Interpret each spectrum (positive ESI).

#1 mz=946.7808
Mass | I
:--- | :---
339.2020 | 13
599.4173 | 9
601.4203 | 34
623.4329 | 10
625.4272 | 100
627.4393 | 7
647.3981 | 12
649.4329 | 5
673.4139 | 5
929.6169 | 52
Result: Best ion formula, uncertain: C61H104NO6+. Some main peaks are unassigned, so the spectrum may be mixed. tR 26.8 min.

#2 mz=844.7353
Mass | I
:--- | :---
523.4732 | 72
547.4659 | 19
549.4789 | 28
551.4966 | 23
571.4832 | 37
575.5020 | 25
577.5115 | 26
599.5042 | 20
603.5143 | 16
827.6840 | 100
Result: The ion is C53H98NO6+. tR 26.8 min.

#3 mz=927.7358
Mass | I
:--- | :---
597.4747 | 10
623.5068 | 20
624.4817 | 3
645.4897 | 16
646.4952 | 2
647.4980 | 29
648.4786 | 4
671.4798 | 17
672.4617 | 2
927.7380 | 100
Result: Best ion formula, uncertain: C59H100NaO6+. tR 26.9 min.

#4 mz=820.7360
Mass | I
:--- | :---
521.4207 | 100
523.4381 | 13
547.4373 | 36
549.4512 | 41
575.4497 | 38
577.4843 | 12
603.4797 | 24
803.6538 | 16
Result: C51H98NO6+; most likely C51H94O6 as [M+NH4]+. No structure assigned. A better scan would help confirm this. tR 26.9 min.
Peak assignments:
  521.4207 C32H57O5+
  549.4512 C34H61O5+
  577.4843 C36H65O5+

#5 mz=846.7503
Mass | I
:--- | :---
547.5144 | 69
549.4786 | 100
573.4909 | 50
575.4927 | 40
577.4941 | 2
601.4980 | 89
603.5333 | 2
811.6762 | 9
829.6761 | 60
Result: The ion is C53H100NO6+. tR 27.0 min.

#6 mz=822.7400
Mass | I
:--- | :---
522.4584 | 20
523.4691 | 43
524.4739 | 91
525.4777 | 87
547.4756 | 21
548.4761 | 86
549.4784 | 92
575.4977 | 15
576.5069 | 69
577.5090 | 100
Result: No formula scored well. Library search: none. tR 27.0 min.

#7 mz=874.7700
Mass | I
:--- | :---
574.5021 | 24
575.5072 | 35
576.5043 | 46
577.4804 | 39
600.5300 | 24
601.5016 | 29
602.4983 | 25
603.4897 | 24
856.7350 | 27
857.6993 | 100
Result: Best ion formula, uncertain: C55H102NO6+. What was isolated is the M+2 isotope of that ion. tR 27.0 min.

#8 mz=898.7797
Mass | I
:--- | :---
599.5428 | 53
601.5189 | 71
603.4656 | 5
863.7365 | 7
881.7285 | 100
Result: Best ion formula, uncertain: C57H104NO6+. tR 27.1 min.

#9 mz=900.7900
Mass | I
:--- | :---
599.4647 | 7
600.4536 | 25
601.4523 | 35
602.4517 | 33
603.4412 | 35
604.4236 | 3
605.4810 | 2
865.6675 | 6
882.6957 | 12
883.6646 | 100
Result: Best ion formula, uncertain: C57H104NO6+. What was isolated is the M+2 isotope of that ion. tR 27.1 min.

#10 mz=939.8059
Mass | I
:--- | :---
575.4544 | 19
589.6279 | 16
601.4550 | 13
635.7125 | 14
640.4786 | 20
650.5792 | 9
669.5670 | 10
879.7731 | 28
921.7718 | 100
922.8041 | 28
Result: Best ion formula, uncertain: C59H107N2O6+. Another ion of the same compound would help confirm this. tR 27.1 min.

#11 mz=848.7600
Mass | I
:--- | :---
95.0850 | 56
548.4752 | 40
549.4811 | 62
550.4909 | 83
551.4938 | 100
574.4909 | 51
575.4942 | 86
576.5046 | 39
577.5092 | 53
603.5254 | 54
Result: Best ion formula, uncertain: C53H100NO6+. What was isolated is the M+2 isotope of that ion. tR 27.1 min.

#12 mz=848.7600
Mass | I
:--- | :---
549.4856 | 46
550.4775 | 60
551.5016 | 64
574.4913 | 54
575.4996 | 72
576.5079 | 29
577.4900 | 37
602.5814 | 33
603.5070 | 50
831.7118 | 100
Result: Best ion formula, uncertain: C53H100NO6+. What was isolated is the M+2 isotope of that ion. tR 27.1 min.

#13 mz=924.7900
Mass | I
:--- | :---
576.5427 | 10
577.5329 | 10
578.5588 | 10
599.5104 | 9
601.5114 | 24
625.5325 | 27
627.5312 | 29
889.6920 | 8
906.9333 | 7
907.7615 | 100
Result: The ion is C59H104NO6+. Likely class: Glycerolipids. What was isolated is the M+2 isotope of that ion. tR 27.1 min.

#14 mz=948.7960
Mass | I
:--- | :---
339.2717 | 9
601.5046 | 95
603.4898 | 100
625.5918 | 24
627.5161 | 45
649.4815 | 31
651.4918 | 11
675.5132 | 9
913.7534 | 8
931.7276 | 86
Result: Best ion formula, uncertain: C61H106NO6+. tR 27.2 min.

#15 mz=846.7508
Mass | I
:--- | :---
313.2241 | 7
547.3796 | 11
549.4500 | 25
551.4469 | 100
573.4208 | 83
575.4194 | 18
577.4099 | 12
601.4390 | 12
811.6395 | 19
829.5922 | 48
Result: Best ion formula, uncertain: C53H100NO6+. Some main peaks are unassigned, so the spectrum may be mixed. tR 27.2 min.

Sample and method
Species: Homo sapiens
Mass spectrometer: LTQ Velos ETD
Method: LC-MS/MS lipidomics positive mode
Material: blood plasma
Clinical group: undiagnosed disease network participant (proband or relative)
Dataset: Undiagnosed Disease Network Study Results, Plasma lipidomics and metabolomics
